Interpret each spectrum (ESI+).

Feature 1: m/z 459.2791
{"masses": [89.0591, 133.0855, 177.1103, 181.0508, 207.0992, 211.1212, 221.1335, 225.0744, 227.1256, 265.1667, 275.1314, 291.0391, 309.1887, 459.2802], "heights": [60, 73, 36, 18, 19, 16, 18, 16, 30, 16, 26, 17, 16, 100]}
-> Ion formula C20H43O11+; adduct and structure open. A better scan would help confirm this. It comes off at 196 s.

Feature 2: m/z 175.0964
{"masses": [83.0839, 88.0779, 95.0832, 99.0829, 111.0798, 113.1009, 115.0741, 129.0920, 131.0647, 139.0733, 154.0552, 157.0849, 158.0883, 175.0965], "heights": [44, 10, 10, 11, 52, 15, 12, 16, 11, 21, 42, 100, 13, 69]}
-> Likely formula C8H14O4 ([M+H]+, ion C8H15O4+). It comes off at 196 s.

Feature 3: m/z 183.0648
{"masses": [95.0475, 95.0896, 96.0497, 107.0795, 119.0121, 123.0431, 125.0564, 140.0450, 142.9651, 155.0698, 156.0053, 157.1447, 165.0921, 183.0648], "heights": [43, 9, 9, 10, 9, 100, 13, 43, 9, 64, 9, 11, 18, 97], "annotation": ["", "", "", "", "", "C7H7O2+ (loss of C2H4O2)", "", "", "", "C8H11O3+ (loss of CO)", "", "", "", "C9H11O4+ (precursor)"]}
-> [M+H]+ of C9H10O4; a weak lead is Syringaldehyde, COc1cc(C=O)cc(OC)c1O or something close to it. It comes off at 198 s.
Structure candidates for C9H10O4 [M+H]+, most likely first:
  Syringaldehyde, COc1cc(C=O)cc(OC)c1O, p=32%
  COC(=O)C12C=CC(C=CC1)OO2, p=4%
  methyl 5-formyl-4,5-dihydrooxepine-2-carboxylate, COC(=O)C1=CCC(C=O)C=CO1, p=4%
  none of these, p=60%

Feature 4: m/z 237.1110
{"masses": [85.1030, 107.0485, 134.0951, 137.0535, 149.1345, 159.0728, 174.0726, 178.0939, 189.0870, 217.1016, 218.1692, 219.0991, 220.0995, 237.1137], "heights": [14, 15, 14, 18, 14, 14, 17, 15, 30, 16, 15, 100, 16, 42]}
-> Ion formula probably C13H17O4+. A better scan would help confirm this. Much of the strong signal is not assigned to this ion. It comes off at 201 s.

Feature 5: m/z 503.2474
{"masses": [109.1019, 133.0992, 135.0784, 135.1150, 137.0968, 149.1295, 175.1462, 191.1424, 193.1559, 209.1532, 210.1571, 211.1691, 307.1126, 371.2110], "heights": [14, 57, 11, 26, 25, 11, 12, 33, 17, 100, 17, 50, 20, 11], "annotation": ["C8H13+", "", "", "", "C9H13O+", "", "", "C13H19O+", "", "C13H21O2+", "", "C13H23O2+", "", ""]}
-> Likely formula C24H38O11 ([M+H]+, ion C24H39O11+). A better scan would help confirm this. It comes off at 202 s.
Structure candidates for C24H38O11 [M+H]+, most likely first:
  CC1=C(C=CC(C)OC2OC(COC3OCC(O)C(O)C3O)C(O)C(O)C2O)C(C)(C)CC(=O)C1, p=20%
  CC1=CC(=O)CC(C)(C)C1C=CC(C)OC1OC(COC2OC(CO)C(O)C2O)C(O)C(O)C1O, p=6%
  CC1=C(C=CC(C)OC2OC(CO)C(O)C(O)C2OC2OCC(O)(CO)C2O)C(C)(C)CC(=O)C1, p=4%
  3-Oxo-alpha-ionol 9-[apiosyl-(1->6)-glucoside], CC1=CC(=O)CC(C)(C)C1C=CC(C)OC1OC(COC2OCC(O)(CO)C2O)C(O)C(O)C1O, p=3%
  none of these, p=67%

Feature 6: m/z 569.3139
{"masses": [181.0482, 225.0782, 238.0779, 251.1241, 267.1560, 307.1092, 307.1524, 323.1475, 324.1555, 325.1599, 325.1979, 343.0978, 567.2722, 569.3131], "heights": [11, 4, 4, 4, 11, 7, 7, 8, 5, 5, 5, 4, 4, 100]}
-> Ion formula probably C24H50NaO13+. This ion alone may not settle the call. It comes off at 203 s.

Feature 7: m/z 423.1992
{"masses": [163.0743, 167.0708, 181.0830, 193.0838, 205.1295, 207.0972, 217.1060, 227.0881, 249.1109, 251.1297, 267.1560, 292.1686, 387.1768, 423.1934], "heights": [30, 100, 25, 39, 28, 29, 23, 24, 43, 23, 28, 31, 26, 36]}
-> Ion formula probably C22H31O8+. A better scan would help confirm this. It comes off at 204 s.

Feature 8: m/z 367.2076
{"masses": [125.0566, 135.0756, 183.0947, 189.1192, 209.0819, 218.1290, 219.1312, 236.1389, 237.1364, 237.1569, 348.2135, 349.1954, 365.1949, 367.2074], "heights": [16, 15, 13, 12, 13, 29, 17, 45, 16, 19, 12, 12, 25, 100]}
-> Mass differences fit H2O to 349.1954. It comes off at 205 s.

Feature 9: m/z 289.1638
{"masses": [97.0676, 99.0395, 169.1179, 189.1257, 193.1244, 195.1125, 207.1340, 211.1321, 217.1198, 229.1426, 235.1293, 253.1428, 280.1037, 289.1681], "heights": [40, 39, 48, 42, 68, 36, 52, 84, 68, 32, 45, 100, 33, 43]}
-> Ion formula probably C14H25O6+. A better scan would help confirm this. Much of the strong signal is not assigned to this ion. It comes off at 206 s.

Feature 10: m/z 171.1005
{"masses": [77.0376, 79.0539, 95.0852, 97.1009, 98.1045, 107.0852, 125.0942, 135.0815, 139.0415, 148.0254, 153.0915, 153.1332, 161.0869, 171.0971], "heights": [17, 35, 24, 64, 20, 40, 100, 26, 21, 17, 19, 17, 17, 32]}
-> Mass differences fit CH2O2 to 125.0942, CH2O2 + H2O to 107.0852, C2H2O3 to 97.1009. Fragments with one fitting formula: 107.0852 C8H11+, 97.1009 C7H13+, 95.0852 C7H11+, 79.0539 C6H7+. It comes off at 212 s.

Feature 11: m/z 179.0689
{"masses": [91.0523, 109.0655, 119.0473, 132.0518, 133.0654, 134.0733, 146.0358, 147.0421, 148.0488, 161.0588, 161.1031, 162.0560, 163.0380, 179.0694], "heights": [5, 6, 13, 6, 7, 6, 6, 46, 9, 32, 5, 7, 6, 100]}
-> Mass differences fit H2O to 161.0588, CH4O to 147.0421, C2H4O2 to 119.0473. Fragments with one fitting formula: 109.0655 C7H9O+. It comes off at 216 s.

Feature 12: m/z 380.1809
{"masses": [125.0949, 155.0681, 165.0885, 171.0997, 172.1045, 183.1503, 189.1114, 190.1181, 217.1232, 248.1390, 249.1406, 325.2047, 380.1846], "heights": [6, 5, 4, 11, 11, 6, 6, 6, 5, 100, 21, 5, 11], "annotation": ["", "", "", "", "", "C10H19N2O+", "C9H17O4+", "C7H16N3O3+", "C14H17O2+", "C13H18N3O2+", "", "", "C18H26N3O6+ (precursor)"]}
-> Ion formula probably C18H26N3O6+. A better scan would help confirm this. It comes off at 217 s.
Structure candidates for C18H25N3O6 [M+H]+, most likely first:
  CCCCCC(=O)Cc1cnc2ccn(C3OC(CO)C(O)C3O)c(=O)n12, p=38%
  none of these, p=62%

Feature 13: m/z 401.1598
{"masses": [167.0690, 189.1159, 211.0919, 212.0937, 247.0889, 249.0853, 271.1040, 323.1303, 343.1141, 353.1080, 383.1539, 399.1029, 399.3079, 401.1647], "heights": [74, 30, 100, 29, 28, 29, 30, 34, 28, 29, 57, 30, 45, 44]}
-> Likely formula C22H24O7 ([M+H]+, ion C22H25O7+). Much of the strong signal is not assigned to this ion. It comes off at 218 s.

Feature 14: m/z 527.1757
{"masses": [155.0676, 181.0489, 182.0507, 185.0797, 199.0591, 325.0938, 343.1027], "heights": [6, 100, 6, 25, 13, 9, 17], "annotation": ["", "C9H9O4+", "", "C9H13O4+", "C9H11O5+", "C15H17O8+", "C15H19O9+"]}
-> [M+H]+ of C24H30O13; a weak lead is COc1cc(C(=O)OCC2OC(Oc3cc(OC)c(OC)c(OC)c3)C(O)C(O)C2O)cc(OC)c1O or something close to it. Likely class: Tannins. It comes off at 225 s.
Structure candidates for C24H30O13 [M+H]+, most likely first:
  COc1cc(C(=O)OCC2OC(Oc3cc(OC)c(OC)c(OC)c3)C(O)C(O)C2O)cc(OC)c1O, p=12%
  COc1cc(OC)c(OC2OC(COC(=O)c3cc(OC)c(O)c(OC)c3)C(O)C(O)C2O)c(OC)c1 (in silico), p=4%
  none of these, p=84%

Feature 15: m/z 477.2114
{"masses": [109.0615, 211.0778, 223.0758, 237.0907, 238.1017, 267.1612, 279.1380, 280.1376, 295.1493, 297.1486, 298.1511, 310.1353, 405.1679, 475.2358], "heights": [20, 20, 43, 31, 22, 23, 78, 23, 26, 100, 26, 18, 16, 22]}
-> Ion formula probably C25H33O9+. It comes off at 227 s.

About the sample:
Listed for the study as a whole: Homo sapiens, environmental samples
MS platform: maXis
Preparation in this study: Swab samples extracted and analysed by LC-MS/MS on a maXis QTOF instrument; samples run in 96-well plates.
Material: house floor surface
Dataset: Amazon skin and environmental samples
